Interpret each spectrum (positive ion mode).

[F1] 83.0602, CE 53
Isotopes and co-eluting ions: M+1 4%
{55.0547, 28}
{56.0499, 100} "C3H6N+ (loss of HCN)"
{60.4571, 21}
{69.0576, 43}
Call: Ion C4H7N2+, likely [M+H]+ of C4H6N2; structure open. Eluted at 9.3 min.
Possible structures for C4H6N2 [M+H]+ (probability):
  Fomepizole, Cc1cn[nH]c1 (0.14)
  4-methylimidazole, Cc1cnc[nH]1 (0.04)
  not listed (0.82)

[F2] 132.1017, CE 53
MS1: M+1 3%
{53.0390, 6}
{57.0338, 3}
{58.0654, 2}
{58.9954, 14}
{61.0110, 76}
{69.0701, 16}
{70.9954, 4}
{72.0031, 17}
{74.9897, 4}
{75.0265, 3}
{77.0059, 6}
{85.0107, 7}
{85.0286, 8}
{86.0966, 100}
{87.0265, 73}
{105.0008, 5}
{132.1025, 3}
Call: Ion C6H14NO2+, likely [M+H]+ of C6H13NO2; structure open. Much of the strong signal is not assigned to this ion. Eluted at 9.3 min.

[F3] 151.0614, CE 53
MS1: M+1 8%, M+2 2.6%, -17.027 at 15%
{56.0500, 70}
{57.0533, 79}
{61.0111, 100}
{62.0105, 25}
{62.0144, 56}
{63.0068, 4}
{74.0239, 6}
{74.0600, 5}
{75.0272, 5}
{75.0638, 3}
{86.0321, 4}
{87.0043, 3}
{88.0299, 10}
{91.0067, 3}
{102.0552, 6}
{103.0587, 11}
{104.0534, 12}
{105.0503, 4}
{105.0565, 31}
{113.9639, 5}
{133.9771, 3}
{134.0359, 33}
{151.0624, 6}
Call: [M+H]+ of C5H11NO2S, probably Methionine, CSCCC(N)C(=O)O. Likely class: Carboxylic acids and derivatives. What was isolated is the M+1 isotope of that ion. Eluted at 9.3 min.

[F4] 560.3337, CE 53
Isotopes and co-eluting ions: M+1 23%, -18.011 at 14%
{55.0183, 1}
{55.0547, 1}
{56.0500, 19} "C3H6N+"
{58.0656, 11} "C3H8N+"
{59.0733, 3}
{60.0812, 48} "C3H10N+"
{65.0388, 1}
{67.0545, 5} "C5H7+"
{70.0654, 3}
{71.0732, 70}
{79.0545, 6} "C6H7+"
{81.0700, 2}
{86.0966, 100} "C5H12N+"
{91.0544, 11} "C7H7+"
{91.9505, 3}
{95.0496, 3}
{98.9845, 68} "H4O4P+"
{104.1073, 49} "C5H14NO+"
{105.0706, 1}
{115.0546, 2}
{125.0002, 46} "C2H6O4P+"
{131.0860, 1}
{184.0738, 39} "C5H15NO4P+"
{230.0348, 1}
{542.3256, 59} "C28H49NO7P+ (loss of H2O)"
{542.3960, 1}
{560.3366, 17} "precursor"
Call: Ion C28H51NO8P+, likely [M+H]+ of C28H50NO8P; structure open. Likely class: Glycerophospholipids. Eluted at 9.3 min.

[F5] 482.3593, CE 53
{56.0499, 15} "C3H6N+"
{57.0338, 1}
{57.0703, 6} "C4H9+"
{58.0655, 12} "C3H8N+"
{59.0734, 3}
{60.0812, 55} "C3H10N+"
{70.0653, 2}
{71.0732, 69}
{86.0966, 100} "C5H12N+"
{98.9844, 63} "H4O4P+"
{104.1072, 91} "C5H14NO+"
{116.9949, 1}
{125.0001, 47} "C2H6O4P+"
{184.0737, 39} "C5H15NO4P+"
{464.3147, 2}
{482.3600, 36} "precursor"
Call: Ion C24H53NO6P+, likely [M+H]+ of C24H52NO6P; structure open. Likely class: Glycerophospholipids. The spectrum may be mixed. Eluted at 9.4 min.

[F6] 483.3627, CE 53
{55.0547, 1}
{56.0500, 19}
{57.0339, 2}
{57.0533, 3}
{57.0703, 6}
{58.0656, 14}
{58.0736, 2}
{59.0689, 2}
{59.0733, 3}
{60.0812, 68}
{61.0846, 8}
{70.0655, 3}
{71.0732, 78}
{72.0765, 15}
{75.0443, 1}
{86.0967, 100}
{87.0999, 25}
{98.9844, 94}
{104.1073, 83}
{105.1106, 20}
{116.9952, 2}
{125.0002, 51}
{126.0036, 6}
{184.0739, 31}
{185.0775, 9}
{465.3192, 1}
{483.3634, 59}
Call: [M+H]+ of C24H52NO6P; a weak lead is CCCCC(CCCC)CCCCCCOCC(COP(=O)([O-])OCC[N+](C)(C)C)OC or something close to it. Likely class: Glycerophospholipids. What was isolated is the M+1 isotope of that ion. The spectrum may be mixed. Eluted at 9.4 min.

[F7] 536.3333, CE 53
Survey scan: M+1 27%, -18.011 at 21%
{53.0390, 2}
{55.0546, 3}
{56.0500, 19} "C3H6N+"
{58.0655, 10} "C3H8N+"
{59.0735, 2}
{60.0812, 50} "C3H10N+"
{65.0389, 2}
{67.0545, 11} "C5H7+"
{69.0702, 2}
{70.0654, 2}
{71.0732, 73}
{79.0545, 5} "C6H7+"
{81.0701, 4} "C6H9+"
{86.0966, 100} "C5H12N+"
{91.0546, 5} "C7H7+"
{91.9511, 2}
{93.0703, 3}
{95.0493, 3}
{95.0858, 1}
{98.9844, 78} "H4O4P+"
{104.1072, 56} "C5H14NO+"
{116.9948, 2}
{125.0001, 47} "C2H6O4P+"
{184.0738, 52} "C5H15NO4P+"
{518.2435, 1}
{518.3255, 70} "C26H49NO7P+ (loss of H2O)"
{518.4060, 2}
{536.3348, 19} "precursor"
Call: Probably PC 18:1, C26H50NO8P, as [M+H]+. Eluted at 9.4 min.

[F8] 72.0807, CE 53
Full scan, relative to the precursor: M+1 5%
{53.0392, 4}
{55.0547, 100} "C4H7+ (loss of NH3)"
{56.0499, 9} "C3H6N+ (loss of CH4)"
{57.0578, 47}
{72.0810, 61} "precursor"
Call: Ion formula C4H10N+; adduct and structure open. May be an in-source fragment. Eluted at 9.5 min.

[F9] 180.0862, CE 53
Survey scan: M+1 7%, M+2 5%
{53.0392, 24} "C4H5+"
{57.0340, 24} "C3H5O+"
{60.0448, 24} "C2H6NO+"
{61.0287, 27} "C2H5O2+"
{69.0338, 62} "C4H5O+"
{70.0544, 19}
{81.0340, 27} "C5H5O+ (loss of CH9NO4)"
{85.0285, 100} "C4H5O2+ (loss of C2H9NO3)"
{91.9491, 27}
{97.0286, 40} "C5H5O2+ (loss of CH9NO3)"
{120.0810, 32}
{134.0968, 42}
{135.1048, 74}
Call: Ion C6H14NO5+, likely [M+H]+ of C6H13NO5; structure open. Likely class: Organooxygen compounds. Eluted at 9.5 min.
Possible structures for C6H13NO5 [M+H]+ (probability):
  2-amino-6-(hydroxymethyl)oxane-3,4,5-triol, NC1OC(CO)C(O)C(O)C1O (0.49)
  2-(hydroxymethyl)-5-(methoxyamino)oxolane-3,4-diol, CONC1OC(CO)C(O)C1O (0.04)
  not listed (0.47)

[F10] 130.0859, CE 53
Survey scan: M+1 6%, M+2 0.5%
{74.0239, 2}
{82.0653, 5} "C5H8N+ (loss of CH4O2)"
{84.0810, 100} "C5H10N+ (loss of CH2O2)"
{130.0866, 21} "precursor"
Call: Ion C6H12NO2+, likely [M+H]+ of C6H11NO2; structure open. Likely class: Carboxylic acids and derivatives. Eluted at 9.6 min.

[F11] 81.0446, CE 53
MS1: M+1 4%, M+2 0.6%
{53.9980, 21}
{54.0344, 100} "C3H4N+ (loss of HCN)"
{63.2671, 4}
{68.1496, 3}
{81.0451, 43} "precursor"
Call: Ion C4H5N2+, likely [M+H]+ of C4H4N2; structure open. Eluted at 9.6 min.
Possible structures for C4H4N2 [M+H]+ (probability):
  Pyrimidine, c1cncnc1 (0.29)
  Pyridazine, c1ccnnc1 (0.07)
  Pyrazine, c1cnccn1 (0.07)
  not listed (0.57)

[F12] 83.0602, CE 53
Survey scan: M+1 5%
{56.0500, 100} "C3H6N+ (loss of HCN)"
{67.0544, 12}
{78.0836, 11}
Call: Ion C4H7N2+, likely [M+H]+ of C4H6N2; structure open. Eluted at 9.6 min.
Possible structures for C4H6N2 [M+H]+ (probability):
  Fomepizole, Cc1cn[nH]c1 (0.37)
  1-Methylimidazole, Cn1ccnc1 (0.11)
  4-methylimidazole, Cc1cnc[nH]1 (0.05)
  not listed (0.47)

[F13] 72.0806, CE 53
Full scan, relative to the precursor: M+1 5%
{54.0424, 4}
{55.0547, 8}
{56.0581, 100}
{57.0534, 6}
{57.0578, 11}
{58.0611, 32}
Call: Ion formula C4H10N+; adduct and structure open. May be an in-source fragment. Much of the strong signal is not assigned to this ion. Eluted at 9.6 min.

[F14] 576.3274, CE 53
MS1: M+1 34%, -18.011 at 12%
{56.0500, 19} "C3H6N+"
{58.0656, 15} "C3H8N+"
{58.0679, 2}
{59.0734, 4}
{60.0812, 48} "C3H10N+"
{64.0362, 3}
{67.0546, 4} "C5H7+"
{70.0655, 3}
{71.0732, 83}
{79.0545, 7} "C6H7+"
{86.0967, 100} "C5H12N+"
{91.0545, 8} "C7H7+"
{95.0494, 5} "C6H7O+"
{98.9845, 81} "H4O4P+"
{104.1072, 51} "C5H14NO+"
{125.0002, 50} "C2H6O4P+"
{128.0621, 3}
{184.0738, 44} "C5H15NO4P+"
{408.1772, 4}
{540.3104, 15} "C28H47NO7P+ (loss of 2 H2O)"
{558.3230, 26}
{576.3316, 23} "precursor"
Call: Best ion formula, uncertain: C28H51NO9P+. This spectrum alone may not be enough to confirm it. Eluted at 9.7 min.

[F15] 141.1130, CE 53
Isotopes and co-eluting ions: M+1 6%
{58.0292, 6}
{58.0656, 10} "C3H8N+ (loss of C3H5N3)"
{69.0336, 3}
{71.0607, 6} "C3H7N2+ (loss of C3H6N2)"
{82.0646, 2}
{83.0604, 2}
{85.0763, 32} "C4H9N2+ (loss of C2H4N2)"
{91.9486, 4}
{95.0606, 2}
{98.0715, 15} "C4H8N3+ (loss of C2H5N)"
{100.0760, 43}
{112.0873, 59} "C5H10N3+ (loss of CH3N)"
{121.9592, 1}
{123.0552, 1}
{141.1139, 100} "precursor"
Call: [M+H]+ of C6H12N4, probably Methenamine, C1N2CN3CN1CN(C2)C3. Likely class: Diazinanes. Eluted at 9.7 min.
Possible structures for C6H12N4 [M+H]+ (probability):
  Methenamine, C1N2CN3CN1CN(C2)C3 (0.80)
  not listed (0.20)

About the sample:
Source: Rattus norvegicus
MS platform: Thermo Q Exactive Orbitrap
Preparation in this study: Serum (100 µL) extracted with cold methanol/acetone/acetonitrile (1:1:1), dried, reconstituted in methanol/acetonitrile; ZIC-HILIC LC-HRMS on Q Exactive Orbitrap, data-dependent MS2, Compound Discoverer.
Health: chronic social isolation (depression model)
Material: serum
Treatment: vehicle (saline)
Time: 3 weeks treatment
This injection: group: Chronic social isolation
Dataset: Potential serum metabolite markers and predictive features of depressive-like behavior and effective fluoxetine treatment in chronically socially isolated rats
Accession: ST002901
